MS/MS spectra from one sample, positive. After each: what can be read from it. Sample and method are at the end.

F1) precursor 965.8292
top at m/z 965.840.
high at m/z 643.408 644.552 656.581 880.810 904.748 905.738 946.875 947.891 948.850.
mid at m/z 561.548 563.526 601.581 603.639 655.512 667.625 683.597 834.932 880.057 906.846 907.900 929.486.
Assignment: Tentative composition C61H109N2O6+. Another ion of the same compound would help confirm this. It comes off at 1656 s.

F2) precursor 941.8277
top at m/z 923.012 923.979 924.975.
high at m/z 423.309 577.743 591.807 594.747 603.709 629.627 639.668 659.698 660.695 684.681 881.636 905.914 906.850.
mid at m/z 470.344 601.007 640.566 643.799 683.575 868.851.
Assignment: Tentative composition C59H109N2O6+. Another ion of the same compound would help confirm this. It comes off at 1666 s.

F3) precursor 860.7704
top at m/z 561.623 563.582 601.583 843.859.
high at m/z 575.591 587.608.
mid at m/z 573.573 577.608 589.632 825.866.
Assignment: Tentative composition C54H102NO6+. It comes off at 1649 s.

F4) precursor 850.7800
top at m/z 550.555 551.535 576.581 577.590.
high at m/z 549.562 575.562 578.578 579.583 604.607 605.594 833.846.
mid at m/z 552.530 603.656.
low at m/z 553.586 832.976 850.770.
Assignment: Tentative composition C53H102NO6+. The selected precursor is its M+2 isotope peak. It comes off at 1660 s.

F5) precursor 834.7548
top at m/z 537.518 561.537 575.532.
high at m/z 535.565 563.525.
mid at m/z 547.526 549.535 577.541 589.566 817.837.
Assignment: Composition C52H100NO6+; not identified further. A better scan would help confirm this. It comes off at 1651 s.

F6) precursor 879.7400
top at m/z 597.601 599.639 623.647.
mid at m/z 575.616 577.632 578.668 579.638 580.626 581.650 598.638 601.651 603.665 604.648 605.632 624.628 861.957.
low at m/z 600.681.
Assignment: Composition C55H100NaO6+; not identified further. A better scan would help confirm this. It comes off at 1664 s.

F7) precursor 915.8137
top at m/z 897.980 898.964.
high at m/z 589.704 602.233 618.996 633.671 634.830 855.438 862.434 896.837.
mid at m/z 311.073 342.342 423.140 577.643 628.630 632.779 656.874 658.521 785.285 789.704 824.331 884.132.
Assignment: Tentative composition C57H107N2O6+. Another ion of the same compound would help confirm this. It comes off at 1664 s.

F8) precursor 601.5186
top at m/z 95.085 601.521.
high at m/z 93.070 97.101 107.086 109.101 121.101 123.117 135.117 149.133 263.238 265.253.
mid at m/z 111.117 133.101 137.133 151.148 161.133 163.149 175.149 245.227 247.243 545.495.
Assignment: C39H69O4+; most likely C39H70O5 as [M+H-H2O]+. No structure assigned. (p = 0.85). It comes off at 1662 s.
Peak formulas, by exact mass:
- 93.070 = C7H9+
- 95.085 = C7H11+
- 97.101 = C7H13+
- 107.086 = C8H11+
- 109.101 = C8H13+
- 111.117 = C8H15+
- 121.101 = C9H13+
- 123.117 = C9H15+
- 133.101 = C10H13+
- 135.117 = C10H15+
- 137.133 = C10H17+
- 149.133 = C11H17+
- 151.148 = C11H19+
- 161.133 = C12H17+
- 163.149 = C12H19+
- 175.149 = C13H19+
- 245.227 = C18H29+
- 247.243 = C18H31+
- 263.238 = C18H31O+
- 265.253 = C18H33O+
- 545.495 = C36H65O3+ (loss of C3H4O)
- 601.521 = C39H69O4+ (precursor)

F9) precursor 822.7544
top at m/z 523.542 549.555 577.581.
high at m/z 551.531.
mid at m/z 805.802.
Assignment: Tentative composition C51H100NO6+. A better scan would help confirm this. It comes off at 1660 s.

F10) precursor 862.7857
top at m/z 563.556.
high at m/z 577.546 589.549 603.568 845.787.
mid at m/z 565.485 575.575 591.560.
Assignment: Tentative composition C54H104NO6+. A better scan would help confirm this. It comes off at 1674 s.

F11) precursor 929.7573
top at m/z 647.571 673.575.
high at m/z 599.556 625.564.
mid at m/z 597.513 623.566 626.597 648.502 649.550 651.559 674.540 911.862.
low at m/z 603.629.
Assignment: Composition C59H102NaO6+; not identified further. A better scan would help confirm this. It comes off at 1654 s.

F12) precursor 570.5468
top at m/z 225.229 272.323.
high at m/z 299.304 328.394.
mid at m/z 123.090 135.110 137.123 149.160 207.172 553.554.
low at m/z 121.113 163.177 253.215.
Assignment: Tentative composition C35H72NO4+. A better scan would help confirm this. It comes off at 1660 s.

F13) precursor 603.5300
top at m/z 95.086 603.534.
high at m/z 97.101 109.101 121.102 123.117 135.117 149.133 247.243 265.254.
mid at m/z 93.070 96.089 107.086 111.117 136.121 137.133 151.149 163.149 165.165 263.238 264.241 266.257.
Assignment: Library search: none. Tentative formulas, best first: C34H71N2O6+, score 0.53. If C34H71N2O6+: main product ions: 265.254 C18H33O+, 263.238 C18H31O+, 247.243 C18H31+, 165.165 C12H21+, 163.149 C12H19+, 151.149 C11H19+, 149.133 C11H17+, 137.133 C10H17+, 135.117 C10H15+, 123.117 C9H15+, 121.102 C9H13+, 111.117 C8H15+, 109.101 C8H13+, 107.086 C8H11+, 97.101 C7H13+, 95.086 C7H11+, 93.070 C7H9+. It comes off at 1665 s.

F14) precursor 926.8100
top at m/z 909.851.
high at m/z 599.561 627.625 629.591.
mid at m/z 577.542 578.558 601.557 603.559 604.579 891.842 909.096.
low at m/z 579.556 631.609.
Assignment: Composition C59H106NO6+; not identified further. The selected precursor is its M+2 isotope peak. It comes off at 1666 s.

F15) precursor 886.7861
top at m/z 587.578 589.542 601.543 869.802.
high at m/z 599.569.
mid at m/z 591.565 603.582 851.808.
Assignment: Tentative composition C56H104NO6+. (p = 0.79). It comes off at 1649 s.
Peak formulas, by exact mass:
- 587.578 = C40H75O2+
- 589.542 = C35H73O6+
- 601.543 = C36H73O6+

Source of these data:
Organism or sample type: Homo sapiens
MS platform: LTQ Velos ETD
Preparation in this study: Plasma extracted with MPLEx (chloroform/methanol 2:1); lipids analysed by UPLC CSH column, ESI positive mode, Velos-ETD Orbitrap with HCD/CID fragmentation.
Material: blood plasma
Method: LC-MS/MS lipidomics, positive mode
Dataset: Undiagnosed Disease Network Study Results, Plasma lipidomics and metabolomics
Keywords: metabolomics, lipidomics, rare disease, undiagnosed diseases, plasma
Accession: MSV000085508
